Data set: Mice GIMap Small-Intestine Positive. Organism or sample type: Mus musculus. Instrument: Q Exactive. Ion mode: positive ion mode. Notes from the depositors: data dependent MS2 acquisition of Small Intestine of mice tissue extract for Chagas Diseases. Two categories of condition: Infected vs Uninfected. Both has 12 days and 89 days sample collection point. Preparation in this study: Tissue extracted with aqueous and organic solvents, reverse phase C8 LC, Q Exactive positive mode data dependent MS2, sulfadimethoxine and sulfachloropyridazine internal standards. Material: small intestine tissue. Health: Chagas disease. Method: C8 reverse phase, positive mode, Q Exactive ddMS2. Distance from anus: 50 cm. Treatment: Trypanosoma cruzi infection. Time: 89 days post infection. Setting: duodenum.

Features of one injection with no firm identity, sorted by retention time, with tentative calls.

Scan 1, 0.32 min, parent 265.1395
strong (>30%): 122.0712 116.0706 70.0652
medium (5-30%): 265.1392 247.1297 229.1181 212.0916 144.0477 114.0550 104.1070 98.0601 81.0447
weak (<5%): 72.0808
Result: Neutral losses: 2 H2O to 229.1181. Composition C10H21N2O6+; not identified further. Another ion of the same compound would help confirm this. Confidence 0.95.

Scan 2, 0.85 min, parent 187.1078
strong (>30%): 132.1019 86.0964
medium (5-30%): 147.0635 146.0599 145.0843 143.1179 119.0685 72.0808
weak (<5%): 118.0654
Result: Neutral losses: CO2 to 143.1179. Tentative composition C8H15N2O3+. Class: Carboxylic acids and derivatives. Confidence 0.67.

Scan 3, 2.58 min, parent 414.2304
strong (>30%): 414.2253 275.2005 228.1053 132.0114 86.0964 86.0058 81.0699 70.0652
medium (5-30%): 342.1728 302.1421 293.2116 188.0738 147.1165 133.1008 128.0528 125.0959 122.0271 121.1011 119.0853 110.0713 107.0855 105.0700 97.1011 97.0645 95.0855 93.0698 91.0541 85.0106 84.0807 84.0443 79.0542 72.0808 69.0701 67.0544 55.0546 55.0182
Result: Low-mass fragments fit 107.0855 C8H11+, 105.0700 C8H9+, 93.0698 C7H9+, 86.0964 C5H12N+, 81.0699 C6H9+, 79.0542 C6H7+, 72.0808 C4H10N+, 70.0652 C4H8N+. Often a marker: 86.0964 (leucine or isoleucine immonium), 70.0652 (proline immonium); isomers are possible. Ranked ion formulas (unconfirmed): C21H36NO5S+ (100% of fragment height). The first would be C21H35NO5S as [M+H]+. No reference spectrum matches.

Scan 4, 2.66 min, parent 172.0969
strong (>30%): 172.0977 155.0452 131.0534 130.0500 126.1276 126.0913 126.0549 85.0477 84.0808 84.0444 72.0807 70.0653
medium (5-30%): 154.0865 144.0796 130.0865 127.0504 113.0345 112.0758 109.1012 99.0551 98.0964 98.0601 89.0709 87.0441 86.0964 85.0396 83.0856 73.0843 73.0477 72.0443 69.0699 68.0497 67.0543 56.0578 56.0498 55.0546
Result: Neutral losses: H2O to 154.0865, C3H6 to 130.0500, CH2O2 to 126.0913, C2H6O to 126.0549. Ion C8H14NO3+, likely [M+H]+ of C8H13NO3; structure open. Confidence 0.82.

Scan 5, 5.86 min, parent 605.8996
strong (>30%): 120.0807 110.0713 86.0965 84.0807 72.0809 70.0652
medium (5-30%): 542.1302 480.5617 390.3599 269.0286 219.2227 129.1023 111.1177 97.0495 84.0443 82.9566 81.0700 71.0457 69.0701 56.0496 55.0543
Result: Low-mass fragments fit 129.1023 C6H13N2O+, 120.0807 C8H10N+, 110.0713 C5H8N3+, 86.0965 C5H12N+, 84.0807 C5H10N+, 81.0700 C6H9+, 72.0809 C4H10N+, 70.0652 C4H8N+. Often a marker: 120.0807 (phenylalanine immonium), 110.0713 (histidine immonium), 86.0965 (leucine or isoleucine immonium); isomers are possible. Formula: undetermined. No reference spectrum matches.

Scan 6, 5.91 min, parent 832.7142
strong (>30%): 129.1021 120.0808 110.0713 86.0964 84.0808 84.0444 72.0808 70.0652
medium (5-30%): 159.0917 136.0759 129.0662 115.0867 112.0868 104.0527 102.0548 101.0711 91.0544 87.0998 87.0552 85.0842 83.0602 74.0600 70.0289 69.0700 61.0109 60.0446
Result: Low-mass fragments fit 129.1021 C6H13N2O+, 120.0808 C8H10N+, 110.0713 C5H8N3+, 86.0964 C5H12N+, 84.0808 C5H10N+, 84.0444 C4H6NO+, 72.0808 C4H10N+, 70.0652 C4H8N+. Often a marker: 120.0808 (phenylalanine immonium), 110.0713 (histidine immonium), 86.0964 (leucine or isoleucine immonium); isomers are possible. Formula: undetermined. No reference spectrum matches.

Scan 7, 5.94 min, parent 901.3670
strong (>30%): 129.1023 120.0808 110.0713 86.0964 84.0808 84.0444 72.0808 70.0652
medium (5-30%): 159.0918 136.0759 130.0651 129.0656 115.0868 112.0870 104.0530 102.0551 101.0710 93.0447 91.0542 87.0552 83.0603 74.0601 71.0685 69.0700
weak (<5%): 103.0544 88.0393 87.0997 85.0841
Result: Low-mass fragments fit 129.1023 C6H13N2O+, 120.0808 C8H10N+, 110.0713 C5H8N3+, 86.0964 C5H12N+, 84.0808 C5H10N+, 84.0444 C4H6NO+, 72.0808 C4H10N+, 70.0652 C4H8N+. Often a marker: 120.0808 (phenylalanine immonium), 110.0713 (histidine immonium), 86.0964 (leucine or isoleucine immonium); isomers are possible. Formula: undetermined. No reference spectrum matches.

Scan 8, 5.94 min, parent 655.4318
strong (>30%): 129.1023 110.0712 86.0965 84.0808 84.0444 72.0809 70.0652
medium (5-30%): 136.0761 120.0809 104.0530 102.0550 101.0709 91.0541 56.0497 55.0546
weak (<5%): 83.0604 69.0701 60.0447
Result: Low-mass fragments fit 129.1023 C6H13N2O+, 110.0712 C5H8N3+, 86.0965 C5H12N+, 84.0808 C5H10N+, 84.0444 C4H6NO+, 72.0809 C4H10N+, 70.0652 C4H8N+, 56.0497 C3H6N+. Often a marker: 110.0712 (histidine immonium), 86.0965 (leucine or isoleucine immonium), 84.0808 (lysine or pipecolate immonium); isomers are possible. Ranked ion formulas (unconfirmed): C38H59N2O7+ (88% of fragment height). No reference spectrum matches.

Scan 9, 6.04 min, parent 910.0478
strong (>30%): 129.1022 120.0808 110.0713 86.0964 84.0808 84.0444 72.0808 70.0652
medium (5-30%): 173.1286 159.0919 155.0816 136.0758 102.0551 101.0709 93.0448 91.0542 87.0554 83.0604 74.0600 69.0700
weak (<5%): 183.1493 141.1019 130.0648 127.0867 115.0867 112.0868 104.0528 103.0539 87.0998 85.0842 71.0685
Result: Low-mass fragments fit 129.1022 C6H13N2O+, 120.0808 C8H10N+, 110.0713 C5H8N3+, 86.0964 C5H12N+, 84.0808 C5H10N+, 84.0444 C4H6NO+, 72.0808 C4H10N+, 70.0652 C4H8N+. Often a marker: 120.0808 (phenylalanine immonium), 110.0713 (histidine immonium), 86.0964 (leucine or isoleucine immonium); isomers are possible. Formula: undetermined. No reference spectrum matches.

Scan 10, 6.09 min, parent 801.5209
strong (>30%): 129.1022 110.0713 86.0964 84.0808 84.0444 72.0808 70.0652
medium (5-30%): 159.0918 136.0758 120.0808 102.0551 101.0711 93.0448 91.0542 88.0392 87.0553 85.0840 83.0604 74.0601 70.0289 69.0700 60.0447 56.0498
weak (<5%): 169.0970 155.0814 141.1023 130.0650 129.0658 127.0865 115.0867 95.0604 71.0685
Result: Low-mass fragments fit 129.1022 C6H13N2O+, 120.0808 C8H10N+, 110.0713 C5H8N3+, 86.0964 C5H12N+, 84.0808 C5H10N+, 84.0444 C4H6NO+, 72.0808 C4H10N+, 70.0652 C4H8N+. Often a marker: 120.0808 (phenylalanine immonium), 110.0713 (histidine immonium), 86.0964 (leucine or isoleucine immonium); isomers are possible. Formula: undetermined. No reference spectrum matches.

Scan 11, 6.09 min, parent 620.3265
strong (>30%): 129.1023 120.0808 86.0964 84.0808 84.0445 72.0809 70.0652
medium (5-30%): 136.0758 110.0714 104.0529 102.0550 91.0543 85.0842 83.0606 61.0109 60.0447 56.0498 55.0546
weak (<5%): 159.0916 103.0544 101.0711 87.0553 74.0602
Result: Low-mass fragments fit 129.1023 C6H13N2O+, 120.0808 C8H10N+, 110.0714 C5H8N3+, 86.0964 C5H12N+, 84.0808 C5H10N+, 84.0445 C4H6NO+, 72.0809 C4H10N+, 70.0652 C4H8N+. Often a marker: 120.0808 (phenylalanine immonium), 110.0714 (histidine immonium), 86.0964 (leucine or isoleucine immonium); isomers are possible. Ranked ion formulas (unconfirmed): C34H46N5O4S+ (97% of fragment height). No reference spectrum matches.

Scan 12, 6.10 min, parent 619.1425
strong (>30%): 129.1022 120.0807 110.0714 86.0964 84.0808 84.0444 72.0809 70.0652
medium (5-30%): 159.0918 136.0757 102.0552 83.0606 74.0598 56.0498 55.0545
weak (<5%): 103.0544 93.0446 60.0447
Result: Low-mass fragments fit 129.1022 C6H13N2O+, 120.0807 C8H10N+, 110.0714 C5H8N3+, 86.0964 C5H12N+, 84.0808 C5H10N+, 84.0444 C4H6NO+, 72.0809 C4H10N+, 70.0652 C4H8N+. Often a marker: 120.0807 (phenylalanine immonium), 110.0714 (histidine immonium), 86.0964 (leucine or isoleucine immonium); isomers are possible. Formula: undetermined. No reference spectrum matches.

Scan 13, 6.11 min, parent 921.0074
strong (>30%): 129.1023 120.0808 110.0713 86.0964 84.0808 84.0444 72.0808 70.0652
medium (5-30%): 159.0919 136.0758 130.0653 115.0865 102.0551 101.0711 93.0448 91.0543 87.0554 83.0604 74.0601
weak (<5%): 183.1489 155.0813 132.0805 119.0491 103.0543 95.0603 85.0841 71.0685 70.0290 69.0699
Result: Low-mass fragments fit 129.1023 C6H13N2O+, 120.0808 C8H10N+, 110.0713 C5H8N3+, 86.0964 C5H12N+, 84.0808 C5H10N+, 84.0444 C4H6NO+, 72.0808 C4H10N+, 70.0652 C4H8N+. Often a marker: 120.0808 (phenylalanine immonium), 110.0713 (histidine immonium), 86.0964 (leucine or isoleucine immonium); isomers are possible. Formula: undetermined. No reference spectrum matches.

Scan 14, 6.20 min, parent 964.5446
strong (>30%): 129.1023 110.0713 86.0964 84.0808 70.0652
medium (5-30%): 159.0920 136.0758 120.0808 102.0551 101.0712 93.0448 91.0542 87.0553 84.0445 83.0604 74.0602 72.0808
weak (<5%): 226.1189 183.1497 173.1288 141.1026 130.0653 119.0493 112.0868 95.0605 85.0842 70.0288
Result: Low-mass fragments fit 129.1023 C6H13N2O+, 120.0808 C8H10N+, 110.0713 C5H8N3+, 86.0964 C5H12N+, 84.0808 C5H10N+, 84.0445 C4H6NO+, 72.0808 C4H10N+, 70.0652 C4H8N+. Often a marker: 120.0808 (phenylalanine immonium), 110.0713 (histidine immonium), 86.0964 (leucine or isoleucine immonium); isomers are possible. Formula: undetermined. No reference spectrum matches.

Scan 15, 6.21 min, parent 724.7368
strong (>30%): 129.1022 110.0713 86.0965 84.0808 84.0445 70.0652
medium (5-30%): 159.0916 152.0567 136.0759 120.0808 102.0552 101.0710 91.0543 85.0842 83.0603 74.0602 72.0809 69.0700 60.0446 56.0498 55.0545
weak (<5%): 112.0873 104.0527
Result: Low-mass fragments fit 129.1022 C6H13N2O+, 120.0808 C8H10N+, 110.0713 C5H8N3+, 86.0965 C5H12N+, 84.0808 C5H10N+, 84.0445 C4H6NO+, 72.0809 C4H10N+, 70.0652 C4H8N+. Often a marker: 120.0808 (phenylalanine immonium), 110.0713 (histidine immonium), 86.0965 (leucine or isoleucine immonium); isomers are possible. Formula: undetermined. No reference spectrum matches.

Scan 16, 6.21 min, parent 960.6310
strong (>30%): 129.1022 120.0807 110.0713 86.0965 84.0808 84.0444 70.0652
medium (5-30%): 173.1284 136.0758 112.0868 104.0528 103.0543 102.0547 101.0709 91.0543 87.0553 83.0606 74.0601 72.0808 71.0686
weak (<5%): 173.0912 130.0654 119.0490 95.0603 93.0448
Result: Low-mass fragments fit 129.1022 C6H13N2O+, 120.0807 C8H10N+, 110.0713 C5H8N3+, 86.0965 C5H12N+, 84.0808 C5H10N+, 84.0444 C4H6NO+, 72.0808 C4H10N+, 70.0652 C4H8N+. Often a marker: 120.0807 (phenylalanine immonium), 110.0713 (histidine immonium), 86.0965 (leucine or isoleucine immonium); isomers are possible. Formula: undetermined. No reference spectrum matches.

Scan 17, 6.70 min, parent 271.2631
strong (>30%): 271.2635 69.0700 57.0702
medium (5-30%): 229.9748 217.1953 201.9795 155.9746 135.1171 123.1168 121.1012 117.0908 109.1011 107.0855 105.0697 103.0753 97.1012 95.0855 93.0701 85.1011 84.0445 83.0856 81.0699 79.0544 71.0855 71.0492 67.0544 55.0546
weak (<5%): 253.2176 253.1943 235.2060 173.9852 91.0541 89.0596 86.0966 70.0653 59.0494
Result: Low-mass fragments fit 103.0753 C5H11O2+, 97.1012 C7H13+, 83.0856 C6H11+, 71.0855 C5H11+, 69.0700 C5H9+, 67.0544 C5H7+, 57.0702 C4H9+, 55.0546 C4H7+. Formula: undetermined. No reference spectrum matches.

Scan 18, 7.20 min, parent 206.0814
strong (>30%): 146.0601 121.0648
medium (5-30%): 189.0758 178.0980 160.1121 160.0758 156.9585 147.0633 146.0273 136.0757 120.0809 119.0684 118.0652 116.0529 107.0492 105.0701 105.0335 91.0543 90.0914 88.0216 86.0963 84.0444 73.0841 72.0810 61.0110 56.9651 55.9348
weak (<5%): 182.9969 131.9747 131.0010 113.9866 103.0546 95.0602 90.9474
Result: Neutral losses: CH2O2 to 160.0758, C2H4O2 to 146.0601. Ion C11H12NO3+, likely [M+H]+ of C11H11NO3; structure open. Confidence 0.78.
Possible structures for C11H11NO3 [M+H]+ (probability): methyl (2S)-2-isocyanato-3-phenylpropanoate, COC(=O)C(Cc1ccccc1)N=C=O: 23%; not listed: 77%
